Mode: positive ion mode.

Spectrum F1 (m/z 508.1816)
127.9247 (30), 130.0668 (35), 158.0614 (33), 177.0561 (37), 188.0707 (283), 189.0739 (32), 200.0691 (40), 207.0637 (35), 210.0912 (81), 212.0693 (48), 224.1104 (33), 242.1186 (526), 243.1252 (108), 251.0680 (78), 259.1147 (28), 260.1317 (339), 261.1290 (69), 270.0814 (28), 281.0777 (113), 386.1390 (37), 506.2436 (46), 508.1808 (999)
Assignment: Ion C24H30NO11+, likely [M+H]+ of C24H29NO11; structure open. Likely class: Quinolines and derivatives. Confidence 0.88. Observed at 147 s.
Assigned peaks: 177.0561 = C10H9O3+; 188.0707 = C11H10NO2+; 200.0691 = C12H10NO2+; 207.0637 = C11H11O4+; 210.0912 = C14H12NO+; 212.0693 = C13H10NO2+; 242.1186 = C15H16NO2+; 251.0680 = C16H11O3+; 261.1290 = C19H17O+; 270.0814 = C8H16NO9+; 508.1808 = precursor

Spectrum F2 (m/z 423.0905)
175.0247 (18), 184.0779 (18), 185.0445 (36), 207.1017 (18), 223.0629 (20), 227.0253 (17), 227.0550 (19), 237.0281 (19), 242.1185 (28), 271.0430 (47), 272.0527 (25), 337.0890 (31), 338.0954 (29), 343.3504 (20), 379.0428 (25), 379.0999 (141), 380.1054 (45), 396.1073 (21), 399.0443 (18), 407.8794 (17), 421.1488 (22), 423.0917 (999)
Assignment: Ion formula probably C17H20NaO11+. Confidence 0.60. Observed at 147 s.
Assigned peaks: 175.0247 = C6H7O6+; 185.0445 = C8H9O5+; 207.1017 = C12H15O3+; 227.0550 = C10H11O6+; 337.0890 = C14H18NaO8+ loss of C3H2O3; 379.0999 = C16H20NaO9+ loss of CO2; 423.0917 = precursor

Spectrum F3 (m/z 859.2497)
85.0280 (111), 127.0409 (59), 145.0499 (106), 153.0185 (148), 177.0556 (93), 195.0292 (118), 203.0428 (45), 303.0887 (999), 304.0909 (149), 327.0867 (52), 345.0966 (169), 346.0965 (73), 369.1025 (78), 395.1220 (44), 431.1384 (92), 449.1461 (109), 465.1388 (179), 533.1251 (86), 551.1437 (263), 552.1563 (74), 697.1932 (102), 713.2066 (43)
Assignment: Ion C37H47O23+, likely [M+H]+ of C37H46O23; structure open. Likely class: Flavonoids. Confidence 0.90. Observed at 147 s.
Assigned peaks: 85.0280 = C4H5O2+; 145.0499 = C6H9O4+; 153.0185 = C7H5O4+; 177.0556 = C10H9O3+; 195.0292 = C9H7O5+; 303.0887 = C16H15O6+; 327.0867 = C18H15O6+; 345.0966 = C18H17O7+; 369.1025 = C13H21O12+; 431.1384 = C15H27O14+; 465.1388 = C22H25O11+; 533.1251 = C25H25O13+; 697.1932 = C31H37O18+

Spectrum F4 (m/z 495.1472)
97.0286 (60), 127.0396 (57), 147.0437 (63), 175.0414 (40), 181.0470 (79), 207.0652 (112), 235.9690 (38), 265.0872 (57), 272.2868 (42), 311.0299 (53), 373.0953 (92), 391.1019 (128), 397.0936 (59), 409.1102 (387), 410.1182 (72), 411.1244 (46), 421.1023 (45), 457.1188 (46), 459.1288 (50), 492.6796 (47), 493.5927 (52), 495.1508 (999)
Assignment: Ion formula probably C21H28NaO12+. Confidence 0.63. Observed at 150 s.
Assigned peaks: 97.0286 = C5H5O2+; 127.0396 = C6H7O3+; 147.0437 = C9H7O2+; 181.0470 = C7H10NaO4+; 207.0652 = C11H11O4+; 495.1508 = precursor
Chance of each structure for C21H28O12 [M+Na]+: COc1cc(C=CC(=O)OCC2OC(OC(C)(C)C(=O)O)C(O)C(O)C2O)cc(OC)c1O, p=19%; none of these, p=81%

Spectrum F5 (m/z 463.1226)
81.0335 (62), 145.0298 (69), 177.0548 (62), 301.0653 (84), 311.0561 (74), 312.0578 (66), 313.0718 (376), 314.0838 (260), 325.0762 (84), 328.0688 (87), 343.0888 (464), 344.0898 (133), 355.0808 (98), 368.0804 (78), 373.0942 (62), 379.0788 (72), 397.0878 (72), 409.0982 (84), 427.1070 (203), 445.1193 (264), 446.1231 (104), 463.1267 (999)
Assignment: The ion is C22H23O11+. Observed at 150 s.

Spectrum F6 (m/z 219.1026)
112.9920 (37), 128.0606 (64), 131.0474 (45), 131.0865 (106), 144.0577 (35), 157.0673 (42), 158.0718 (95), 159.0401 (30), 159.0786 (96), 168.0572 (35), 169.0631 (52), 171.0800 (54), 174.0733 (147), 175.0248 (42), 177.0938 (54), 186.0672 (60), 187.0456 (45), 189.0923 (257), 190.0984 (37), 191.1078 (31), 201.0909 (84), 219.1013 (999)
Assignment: Ion formula probably C13H15O3+. Confidence 0.87. Observed at 153 s.
Assigned peaks: 131.0865 = C10H11+ loss of C3H4O3; 169.0631 = C12H9O+ loss of CH6O2; 171.0800 = C12H11O+ loss of CH4O2; 189.0923 = C12H13O2+ loss of CH2O; 191.1078 = C12H15O2+ loss of CO; 201.0909 = C13H13O2+ loss of H2O; 219.1013 = precursor

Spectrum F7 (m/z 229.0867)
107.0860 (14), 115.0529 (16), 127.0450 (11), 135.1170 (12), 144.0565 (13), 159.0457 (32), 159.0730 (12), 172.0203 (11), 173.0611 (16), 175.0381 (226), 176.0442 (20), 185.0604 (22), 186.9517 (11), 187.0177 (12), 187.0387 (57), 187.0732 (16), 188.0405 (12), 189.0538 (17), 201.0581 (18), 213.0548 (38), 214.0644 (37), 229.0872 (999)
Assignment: Ion C14H13O3+, likely [M+H]+ of C14H12O3; structure open. Likely class: Coumarins and derivatives. Confidence 0.81. Observed at 154 s.
Assigned peaks: 115.0529 = C9H7+; 173.0611 = C11H9O2+ loss of C3H4O; 175.0381 = C10H7O3+ loss of C4H6; 185.0604 = C12H9O2+ loss of C2H4O; 187.0387 = C11H7O3+ loss of C3H6; 189.0538 = C11H9O3+ loss of C3H4; 213.0548 = C13H9O3+ loss of CH4; 229.0872 = precursor
Chance of each structure for C14H12O3 [M+H]+: Seselin, CC1(C)C=Cc2c(ccc3ccc(=O)oc23)O1, p=9%; angenomalin, C=C(C)C1Cc2c(ccc3ccc(=O)oc23)O1, p=7%; none of these, p=84%

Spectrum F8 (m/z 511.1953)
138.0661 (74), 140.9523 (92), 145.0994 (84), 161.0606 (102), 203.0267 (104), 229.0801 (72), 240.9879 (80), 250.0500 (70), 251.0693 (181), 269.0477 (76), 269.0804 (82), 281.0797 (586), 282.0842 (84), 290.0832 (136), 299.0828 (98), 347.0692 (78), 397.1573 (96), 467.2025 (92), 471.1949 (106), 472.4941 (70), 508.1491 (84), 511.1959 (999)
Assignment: Ion formula probably C26H32NaO9+. A better scan would help confirm this. Confidence 0.79. Observed at 155 s.
Assigned peaks: 161.0606 = C10H9O2+; 467.2025 = C25H32NaO7+ loss of CO2; 511.1959 = precursor

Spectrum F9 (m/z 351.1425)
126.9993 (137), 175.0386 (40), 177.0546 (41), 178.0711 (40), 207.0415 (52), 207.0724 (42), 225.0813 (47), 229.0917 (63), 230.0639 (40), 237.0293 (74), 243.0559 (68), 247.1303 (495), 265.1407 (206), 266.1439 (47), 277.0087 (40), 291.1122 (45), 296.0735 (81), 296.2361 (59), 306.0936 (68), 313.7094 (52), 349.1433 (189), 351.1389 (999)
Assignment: Ion C16H24NaO7+, likely [M+Na]+ of C16H24O7; structure open. A better scan would help confirm this. Confidence 0.90. Observed at 158 s.
Assigned peaks: 126.9993 = C3H4NaO4+; 175.0386 = C10H7O3+; 177.0546 = C10H9O3+; 265.1407 = C13H22NaO4+ loss of C3H2O3; 351.1389 = precursor

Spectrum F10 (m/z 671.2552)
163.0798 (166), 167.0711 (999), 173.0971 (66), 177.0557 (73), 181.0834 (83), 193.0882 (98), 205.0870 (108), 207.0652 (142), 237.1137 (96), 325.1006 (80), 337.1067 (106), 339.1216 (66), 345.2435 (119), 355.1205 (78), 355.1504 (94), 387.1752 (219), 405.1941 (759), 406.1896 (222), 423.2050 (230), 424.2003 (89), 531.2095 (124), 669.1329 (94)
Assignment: Ion formula probably C31H43O16+. Confidence 0.81. Observed at 158 s.
Assigned peaks: 167.0711 = C9H11O3+; 173.0971 = C12H13O+; 177.0557 = C10H9O3+; 205.0870 = C12H13O3+; 207.0652 = C11H11O4+; 237.1137 = C13H17O4+; 337.1067 = C20H17O5+; 339.1216 = C20H19O5+; 345.2435 = C22H33O3+; 531.2095 = C24H35O13+

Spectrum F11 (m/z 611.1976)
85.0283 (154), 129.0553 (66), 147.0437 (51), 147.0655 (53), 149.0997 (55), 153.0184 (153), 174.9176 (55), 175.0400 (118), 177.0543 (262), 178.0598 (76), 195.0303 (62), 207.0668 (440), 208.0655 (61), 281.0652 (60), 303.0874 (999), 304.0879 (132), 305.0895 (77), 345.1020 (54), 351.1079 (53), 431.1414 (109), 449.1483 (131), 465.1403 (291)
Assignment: Tentatively Hesperidin, COc1ccc(C2CC(=O)c3c(O)cc(OC4OC(COC5OC(C)C(O)C(O)C5O)C(O)C(O)C4O)cc3O2)cc1O or a related isomer (C28H34O15, [M+H]+). Likely class: Flavonoids. Confidence 0.63. Observed at 160 s.
Assigned peaks: 85.0283 = C4H5O2+; 129.0553 = C6H9O3+; 147.0437 = C9H7O2+; 147.0655 = C6H11O4+; 153.0184 = C7H5O4+; 175.0400 = C10H7O3+; 177.0543 = C10H9O3+; 195.0303 = C9H7O5+; 207.0668 = C11H11O4+; 281.0652 = C13H13O7+; 303.0874 = C16H15O6+; 345.1020 = C11H21O12+; 351.1079 = C17H19O8+; 431.1414 = C15H27O14+; 465.1403 = C22H25O11+
Chance of each structure for C28H34O15 [M+H]+: Hesperidin, COc1ccc(C2CC(=O)c3c(O)cc(OC4OC(COC5OC(C)C(O)C(O)C5O)C(O)C(O)C4O)cc3O2)cc1O, p=63%; Neohesperidin, COc1ccc(C2CC(=O)c3c(O)cc(OC4OC(CO)C(O)C(O)C4OC4OC(C)C(O)C(O)C4O)cc3O2)cc1O, p=4%; Clematin, COc1cc(C2CC(=O)c3c(O)cc(OC4OC(COC5OC(C)C(O)C(O)C5O)C(O)C(O)C4O)cc3O2)ccc1O, p=4%; none of these, p=29%

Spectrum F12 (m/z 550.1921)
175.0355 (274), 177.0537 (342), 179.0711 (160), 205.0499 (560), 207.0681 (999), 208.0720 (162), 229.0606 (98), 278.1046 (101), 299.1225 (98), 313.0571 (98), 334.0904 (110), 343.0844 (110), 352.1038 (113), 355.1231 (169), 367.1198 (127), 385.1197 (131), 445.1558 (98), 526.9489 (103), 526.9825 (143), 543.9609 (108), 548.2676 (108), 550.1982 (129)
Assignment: Ion formula probably C26H32NO12+. Confidence 0.60. Observed at 160 s.
Assigned peaks: 177.0537 = C10H9O3+; 179.0711 = C10H11O3+; 205.0499 = C11H9O4+; 278.1046 = C14H16NO5+; 313.0571 = C13H13O9+; 334.0904 = C16H16NO7+; 343.0844 = C11H19O12+; 352.1038 = C16H18NO8+; 355.1231 = C13H23O11+

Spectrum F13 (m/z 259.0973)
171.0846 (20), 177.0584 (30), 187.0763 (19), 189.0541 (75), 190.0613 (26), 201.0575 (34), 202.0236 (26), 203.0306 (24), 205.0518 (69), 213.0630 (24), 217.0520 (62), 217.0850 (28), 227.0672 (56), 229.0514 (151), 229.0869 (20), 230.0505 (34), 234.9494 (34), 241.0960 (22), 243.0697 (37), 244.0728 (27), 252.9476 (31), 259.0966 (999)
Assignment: Ion C15H15O4+, likely [M+H]+ of C15H14O4; structure open. Observed at 160 s.

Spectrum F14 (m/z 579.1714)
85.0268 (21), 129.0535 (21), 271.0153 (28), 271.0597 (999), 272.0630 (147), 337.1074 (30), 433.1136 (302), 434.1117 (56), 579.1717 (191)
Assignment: Tentatively Isorhoifolin, CC1OC(OCC2OC(Oc3cc(O)c4c(=O)cc(-c5ccc(O)cc5)oc4c3)C(O)C(O)C2O)C(O)C(O)C1O or a related isomer (C27H30O14, [M+H]+). Confidence 0.66. Observed at 160 s.
Assigned peaks: 271.0597 = C15H11O5+; 433.1136 = C21H21O10+; 579.1717 = precursor
Chance of each structure for C27H30O14 [M+H]+: Isorhoifolin, CC1OC(OCC2OC(Oc3cc(O)c4c(=O)cc(-c5ccc(O)cc5)oc4c3)C(O)C(O)C2O)C(O)C(O)C1O, p=66%; none of these, p=34%

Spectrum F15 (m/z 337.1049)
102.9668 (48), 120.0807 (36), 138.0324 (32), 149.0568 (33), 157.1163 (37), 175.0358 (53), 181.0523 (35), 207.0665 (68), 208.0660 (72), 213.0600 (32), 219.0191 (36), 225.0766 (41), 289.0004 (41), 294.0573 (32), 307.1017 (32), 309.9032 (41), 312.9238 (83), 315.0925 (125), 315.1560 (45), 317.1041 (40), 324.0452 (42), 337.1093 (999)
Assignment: Low-mass fragments fit 120.0807 C8H10N+. Often a marker: 120.0807 (phenylalanine immonium); isomers are possible. No formula scored well. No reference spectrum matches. Observed at 161 s.

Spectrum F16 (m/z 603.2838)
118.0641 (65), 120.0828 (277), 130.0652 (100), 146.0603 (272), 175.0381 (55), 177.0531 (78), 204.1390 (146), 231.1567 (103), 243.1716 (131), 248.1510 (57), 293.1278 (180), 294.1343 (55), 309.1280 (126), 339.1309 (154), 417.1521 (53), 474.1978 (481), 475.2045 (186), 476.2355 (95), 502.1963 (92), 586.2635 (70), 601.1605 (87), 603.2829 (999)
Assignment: Ion C33H39N4O7+, likely [M+H]+ of C33H38N4O7; structure open. A better scan would help confirm this. Confidence 0.78. Observed at 162 s.
Assigned peaks: 118.0641 = C8H8N+; 130.0652 = C9H8N+; 146.0603 = C9H8NO+; 175.0381 = C10H7O3+; 204.1390 = C13H18NO+; 243.1716 = C12H23N2O3+; 293.1278 = C18H17N2O2+; 294.1343 = C15H20NO5+; 309.1280 = C23H17O+; 474.1978 = C27H28N3O5+; 475.2045 = C31H27N2O3+; 502.1963 = C28H28N3O6+; 603.2829 = precursor

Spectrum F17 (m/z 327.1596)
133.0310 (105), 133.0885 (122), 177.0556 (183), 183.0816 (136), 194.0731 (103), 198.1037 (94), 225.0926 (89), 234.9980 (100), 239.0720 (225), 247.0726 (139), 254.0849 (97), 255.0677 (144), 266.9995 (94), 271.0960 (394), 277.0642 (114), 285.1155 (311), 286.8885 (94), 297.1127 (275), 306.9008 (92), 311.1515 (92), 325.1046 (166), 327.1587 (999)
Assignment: Ion formula probably C20H23O4+. Observed at 163 s.

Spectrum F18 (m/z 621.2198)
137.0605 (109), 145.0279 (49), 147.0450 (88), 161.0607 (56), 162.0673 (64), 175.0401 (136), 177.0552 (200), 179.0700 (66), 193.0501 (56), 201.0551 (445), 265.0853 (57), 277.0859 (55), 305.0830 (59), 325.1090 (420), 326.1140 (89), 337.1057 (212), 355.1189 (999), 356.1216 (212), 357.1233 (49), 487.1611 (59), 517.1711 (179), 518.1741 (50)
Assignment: Tentatively COc1cc(C2Oc3c(OC)cc(C=CC(=O)OCC4OC(OC(C)(C)C(=O)O)C(O)C(O)C4O)cc3C2CO)ccc1O or a related isomer (C30H36O14, [M+H]+). Likely class: 2-arylbenzofuran flavonoids. Confidence 0.57. Observed at 164 s.
Assigned peaks: 137.0605 = C8H9O2+; 145.0279 = C9H5O2+; 147.0450 = C9H7O2+; 161.0607 = C10H9O2+; 175.0401 = C10H7O3+; 177.0552 = C10H9O3+; 179.0700 = C10H11O3+; 193.0501 = C10H9O4+; 201.0551 = C12H9O3+; 265.0853 = C17H13O3+; 277.0859 = C18H13O3+; 305.0830 = C19H13O4+; 325.1090 = C19H17O5+; 337.1057 = C20H17O5+; 355.1189 = C20H19O6+; 487.1611 = C25H27O10+; 517.1711 = C26H29O11+
Chance of each structure for C30H36O14 [M+H]+: COc1cc(C2Oc3c(OC)cc(C=CC(=O)OCC4OC(OC(C)(C)C(=O)O)C(O)C(O)C4O)cc3C2CO)ccc1O, p=57%; none of these, p=43%

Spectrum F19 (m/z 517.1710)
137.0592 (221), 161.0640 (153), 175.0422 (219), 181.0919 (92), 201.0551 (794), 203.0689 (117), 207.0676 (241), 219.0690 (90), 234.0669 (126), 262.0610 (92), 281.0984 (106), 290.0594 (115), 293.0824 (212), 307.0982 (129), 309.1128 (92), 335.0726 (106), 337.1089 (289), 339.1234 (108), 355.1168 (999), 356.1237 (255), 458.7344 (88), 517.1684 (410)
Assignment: Ion formula probably C26H29O11+. Confidence 0.84. Observed at 164 s.
Assigned peaks: 137.0592 = C8H9O2+; 201.0551 = C12H9O3+; 203.0689 = C12H11O3+; 293.0824 = C18H13O4+; 307.0982 = C19H15O4+; 309.1128 = C19H17O4+; 337.1089 = C20H17O5+; 339.1234 = C20H19O5+; 355.1168 = C20H19O6+; 517.1684 = precursor

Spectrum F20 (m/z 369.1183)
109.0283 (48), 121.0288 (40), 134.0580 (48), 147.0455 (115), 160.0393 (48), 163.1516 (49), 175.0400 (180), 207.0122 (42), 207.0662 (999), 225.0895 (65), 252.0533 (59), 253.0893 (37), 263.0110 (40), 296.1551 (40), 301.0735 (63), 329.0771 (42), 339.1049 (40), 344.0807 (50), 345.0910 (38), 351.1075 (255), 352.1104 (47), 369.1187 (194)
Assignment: Ion C17H21O9+, likely [M+H]+ of C17H20O9; structure open. Confidence 0.84. Observed at 169 s.
Assigned peaks: 109.0283 = C6H5O2+; 121.0288 = C7H5O2+; 175.0400 = C10H7O3+; 207.0122 = C6H7O8+; 207.0662 = C11H11O4+; 225.0895 = C15H13O2+; 339.1049 = C16H19O8+ loss of CH2O; 351.1075 = C17H19O8+ loss of H2O; 369.1187 = precursor
Chance of each structure: Sinapoylhexoside, COc1cc(C=CC(=O)OC2OC(CO)C(O)C(O)C2O)cc(OC)c1O as [M+H-H2O]+, p=10%; COC1OC(COC(=O)C=Cc2ccc3c(c2)OCO3)C(O)C(O)C1O as [M+H]+, p=4%; none of these, p=86%

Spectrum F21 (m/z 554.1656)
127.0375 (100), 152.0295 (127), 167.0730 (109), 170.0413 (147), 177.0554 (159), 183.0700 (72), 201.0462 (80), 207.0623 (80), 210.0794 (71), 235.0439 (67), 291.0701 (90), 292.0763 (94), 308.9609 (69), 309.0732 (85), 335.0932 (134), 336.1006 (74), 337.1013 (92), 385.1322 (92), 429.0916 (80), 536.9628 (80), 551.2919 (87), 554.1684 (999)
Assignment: Ion formula probably C26H29NNaO11+. This ion alone may not settle the call. Confidence 0.54. Observed at 171 s.
Assigned peaks: 170.0413 = C5H9NNaO4+; 177.0554 = C10H9O3+; 207.0623 = C9H12NaO4+; 336.1006 = C23H14NO2+; 554.1684 = precursor

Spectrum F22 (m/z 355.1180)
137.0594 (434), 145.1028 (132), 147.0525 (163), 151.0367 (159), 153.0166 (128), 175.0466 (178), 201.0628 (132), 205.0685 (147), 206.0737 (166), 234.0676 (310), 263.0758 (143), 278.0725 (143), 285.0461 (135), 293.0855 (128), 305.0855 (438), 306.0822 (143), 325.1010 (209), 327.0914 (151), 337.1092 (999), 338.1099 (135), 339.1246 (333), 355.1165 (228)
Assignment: Ion formula probably C20H19O6+. Much of the strong signal is not assigned to this ion. Observed at 173 s.

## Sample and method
Organism or sample type: Citrus sinensis
MS platform: maXis 4G
Preparation in this study: Plant tissue extracted with ethanol; LC-MS on a Bruker maXis 4G QTOF, samples run in plates.
Strain: Hamlin
Genotype: rootstock: Swingle
Material: Budwood
Hlb disease rating: 3
Title: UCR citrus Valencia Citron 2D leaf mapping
